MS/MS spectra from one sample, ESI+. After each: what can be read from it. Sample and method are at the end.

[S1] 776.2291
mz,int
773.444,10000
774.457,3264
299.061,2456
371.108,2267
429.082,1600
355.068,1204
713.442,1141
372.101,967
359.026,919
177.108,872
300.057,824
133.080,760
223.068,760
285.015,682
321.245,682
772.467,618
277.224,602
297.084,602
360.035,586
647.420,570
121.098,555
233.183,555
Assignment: Likely siloxane background ion. A better scan would help confirm this. Confidence 0.93. It comes off at 12.8 min.

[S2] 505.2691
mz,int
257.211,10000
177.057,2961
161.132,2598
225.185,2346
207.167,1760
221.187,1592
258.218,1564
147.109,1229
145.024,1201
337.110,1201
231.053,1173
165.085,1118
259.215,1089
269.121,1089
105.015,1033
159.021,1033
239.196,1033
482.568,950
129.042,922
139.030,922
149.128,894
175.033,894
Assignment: Best ion formula, uncertain: C24H41O11+. A better scan would help confirm this. Confidence 0.73. It comes off at 3.0 min.
Annotated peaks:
  337.110: C13H21O10+
  269.121: C10H21O8+
  257.211: C15H29O3+
  225.185: C14H25O2+
  221.187: C15H25O+
  161.132: C12H17+

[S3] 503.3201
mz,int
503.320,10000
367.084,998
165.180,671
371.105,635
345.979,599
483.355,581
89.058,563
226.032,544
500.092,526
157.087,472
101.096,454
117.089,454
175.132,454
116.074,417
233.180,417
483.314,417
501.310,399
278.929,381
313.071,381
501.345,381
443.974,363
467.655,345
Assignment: Precursor loses HF to 483.314. By mass alone: 89.058 C4H9O2+. No confident formula. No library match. It comes off at 4.9 min.

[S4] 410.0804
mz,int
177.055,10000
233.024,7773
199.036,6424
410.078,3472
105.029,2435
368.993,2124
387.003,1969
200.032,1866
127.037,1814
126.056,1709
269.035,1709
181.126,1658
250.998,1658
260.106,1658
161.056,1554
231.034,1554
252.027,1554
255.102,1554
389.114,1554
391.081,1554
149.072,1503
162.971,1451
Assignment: Tentatively O-Feruloylgalactaric acid, COc1cc(C=CC(=O)OC(C(=O)O)C(O)C(O)C(O)C(=O)O)ccc1O (C16H18O11, [M+Na]+). What was isolated is the M+1 isotope of that ion. Confidence 0.54. It comes off at 1.4 min.

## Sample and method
Sample origin: Citrus sinensis
Mass spectrometer: maXis 4G
This injection: extract: ethanol (100%); material: leaf
Project: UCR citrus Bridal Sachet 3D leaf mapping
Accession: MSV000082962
